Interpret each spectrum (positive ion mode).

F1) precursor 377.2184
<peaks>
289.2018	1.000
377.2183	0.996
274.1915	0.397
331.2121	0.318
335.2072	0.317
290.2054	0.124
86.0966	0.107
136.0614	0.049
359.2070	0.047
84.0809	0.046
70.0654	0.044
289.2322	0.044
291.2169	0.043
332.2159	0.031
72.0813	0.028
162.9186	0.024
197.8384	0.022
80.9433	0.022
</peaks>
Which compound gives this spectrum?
Mass differences fit C2H2O to 335.2072, CH2O2 to 331.2121. Candidate ion formulas, none certain: C19H29N4O4+, score 0.56. The first would be C19H28N4O4 as [M+H]+. If C19H29N4O4+: main product ions: 359.2070 C19H27N4O3+, 335.2072 C17H27N4O3+, 331.2121 C18H27N4O2+, 291.2169 C16H27N4O+, 289.2018 C16H25N4O+, 274.1915 C16H24N3O+, 136.0614 C4H10NO4+, 86.0966 C5H12N+, 84.0809 C5H10N+, 70.0654 C4H8N+. RT 173 s.

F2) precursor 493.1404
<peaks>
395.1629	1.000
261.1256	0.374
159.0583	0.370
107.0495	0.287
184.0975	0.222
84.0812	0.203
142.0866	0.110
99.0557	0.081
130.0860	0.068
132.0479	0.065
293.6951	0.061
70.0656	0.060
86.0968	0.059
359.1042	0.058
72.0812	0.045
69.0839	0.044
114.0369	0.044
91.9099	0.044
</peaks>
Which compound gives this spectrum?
Ion C19H30N2O9PS+, likely [M+H]+ of C19H29N2O9PS; structure open. Class: Carboxylic acids and derivatives. (p = 0.88). RT 169 s.
Structure candidates for C19H29N2O9PS [M+H]+, most likely first: 19% CC(C)(COP(=O)(O)O)C(O)C(=O)NCCC(=O)NCCSC(=O)Cc1ccc(O)cc1 (in silico); 81% something else
Annotated peaks: 395.1629 C19H27N2O5S+; 359.1042 C11H24N2O7PS+; 184.0975 C9H14NO3+; 159.0583 C6H11N2OS+; 142.0866 C7H12NO2+; 132.0479 C5H10NOS+; 130.0860 C6H12NO2+; 114.0369 C5H8NS+; 107.0495 C7H7O+; 99.0557 C4H7N2O+; 86.0968 C5H12N+; 84.0812 C5H10N+; 72.0812 C4H10N+; 70.0656 C4H8N+

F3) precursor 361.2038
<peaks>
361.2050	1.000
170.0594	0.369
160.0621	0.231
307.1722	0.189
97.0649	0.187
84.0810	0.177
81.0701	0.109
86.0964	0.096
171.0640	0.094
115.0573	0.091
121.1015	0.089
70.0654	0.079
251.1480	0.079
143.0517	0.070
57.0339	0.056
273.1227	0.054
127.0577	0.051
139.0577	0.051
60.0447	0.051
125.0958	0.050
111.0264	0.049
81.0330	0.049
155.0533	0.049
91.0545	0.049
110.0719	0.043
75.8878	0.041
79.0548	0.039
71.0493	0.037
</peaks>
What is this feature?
Mass differences fit 3 H2O to 307.1722. Fragments with one fitting formula: 121.1015 C9H13+, 97.0649 C6H9O+, 91.0545 C7H7+, 86.0964 C5H12N+, 84.0810 C5H10N+, 81.0701 C6H9+, 79.0548 C6H7+, 71.0493 C4H7O+, 70.0654 C4H8N+, 60.0447 C2H6NO+, 57.0339 C3H5O+. Possible markers: 86.0964 (leucine or isoleucine immonium), 84.0810 (lysine or pipecolate immonium), 70.0654 (proline immonium). RT 171 s.

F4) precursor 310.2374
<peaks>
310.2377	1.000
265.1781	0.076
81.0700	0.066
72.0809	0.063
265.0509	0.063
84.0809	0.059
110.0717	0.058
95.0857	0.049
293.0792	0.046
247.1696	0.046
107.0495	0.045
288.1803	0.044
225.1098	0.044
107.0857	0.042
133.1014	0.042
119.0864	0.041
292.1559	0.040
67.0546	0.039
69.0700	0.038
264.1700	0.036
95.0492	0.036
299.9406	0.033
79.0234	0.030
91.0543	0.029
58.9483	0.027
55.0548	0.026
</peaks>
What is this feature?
Best ion formula, uncertain: C18H32NO3+. (p = 0.77). RT 172 s.
Annotated peaks: 310.2377 C18H32NO3+ (precursor); 247.1696 C16H23O2+; 133.1014 C10H13+; 119.0864 C9H11+; 107.0857 C8H11+; 107.0495 C7H7O+; 95.0857 C7H11+; 95.0492 C6H7O+; 91.0543 C7H7+; 84.0809 C5H10N+; 81.0700 C6H9+; 72.0809 C4H10N+; 69.0700 C5H9+; 67.0546 C5H7+; 55.0548 C4H7+

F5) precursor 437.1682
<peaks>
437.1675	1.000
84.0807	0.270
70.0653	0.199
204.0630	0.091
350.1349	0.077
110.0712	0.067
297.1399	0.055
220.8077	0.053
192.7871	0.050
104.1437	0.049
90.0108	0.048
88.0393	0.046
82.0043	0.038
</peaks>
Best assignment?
Best ion formula, uncertain: C22H26N2NaO6+. This scan alone may not settle the call. (p = 0.69). RT 171 s.
Annotated peaks: 437.1675 C22H26N2NaO6+ (precursor); 350.1349 C19H21NNaO4+; 204.0630 C9H11NNaO3+; 88.0393 C3H6NO2+; 84.0807 C5H10N+; 82.0043 C4H2O2+•; 70.0653 C4H8N+

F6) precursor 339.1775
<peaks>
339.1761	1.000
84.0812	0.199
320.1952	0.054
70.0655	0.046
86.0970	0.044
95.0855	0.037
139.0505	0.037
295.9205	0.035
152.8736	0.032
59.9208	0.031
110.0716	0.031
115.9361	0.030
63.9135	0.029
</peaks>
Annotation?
Fragments with one fitting formula: 139.0505 C6H7N2O2+, 95.0855 C7H11+, 86.0970 C5H12N+, 84.0812 C5H10N+, 70.0655 C4H8N+. Possible markers: 86.0970 (leucine or isoleucine immonium), 84.0812 (lysine or pipecolate immonium), 70.0655 (proline immonium). Candidate ion formulas, none certain: C14H23N6O4+, score 0.26. RT 173 s.

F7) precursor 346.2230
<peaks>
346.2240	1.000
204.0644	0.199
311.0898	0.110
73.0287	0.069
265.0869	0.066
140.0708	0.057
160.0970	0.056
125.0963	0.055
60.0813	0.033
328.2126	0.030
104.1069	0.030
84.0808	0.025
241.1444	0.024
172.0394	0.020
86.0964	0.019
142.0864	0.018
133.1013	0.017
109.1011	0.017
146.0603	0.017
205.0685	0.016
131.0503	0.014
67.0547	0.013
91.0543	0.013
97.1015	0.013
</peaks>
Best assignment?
Best ion formula, uncertain: C17H32NO6+. This scan alone may not settle the call. RT 170 s.

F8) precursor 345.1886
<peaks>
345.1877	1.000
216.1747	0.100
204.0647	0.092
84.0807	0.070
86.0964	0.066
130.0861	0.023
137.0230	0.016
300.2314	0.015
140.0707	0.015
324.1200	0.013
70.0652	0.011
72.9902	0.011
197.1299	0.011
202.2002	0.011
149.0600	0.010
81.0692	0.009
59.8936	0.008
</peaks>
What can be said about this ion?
Fragments with one fitting formula: 140.0707 C7H10NO2+, 130.0861 C6H12NO2+, 86.0964 C5H12N+, 84.0807 C5H10N+, 81.0692 C6H9+, 70.0652 C4H8N+. Possible markers: 86.0964 (leucine or isoleucine immonium), 84.0807 (lysine or pipecolate immonium). RT 172 s.

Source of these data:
Source: Mus musculus
MS platform: Q Exactive
Preparation in this study: Stool extracted with methanol-water (1:1); LC-MS/MS on Q Exactive, C18 reverse phase column, positive mode, sulfa drug internal standards.
Latitude and longitude as deposited: 42.06 N, 87.67 W
Strain: C57BL/6N
Time: pre sleep deprivation
Sleep: ad libitum
Material: stool
Method: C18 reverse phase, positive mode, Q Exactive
Treatment: BBS (control)
Extract: methanol-water (1:1)
Dataset: ONR Primary - Stool
MassIVE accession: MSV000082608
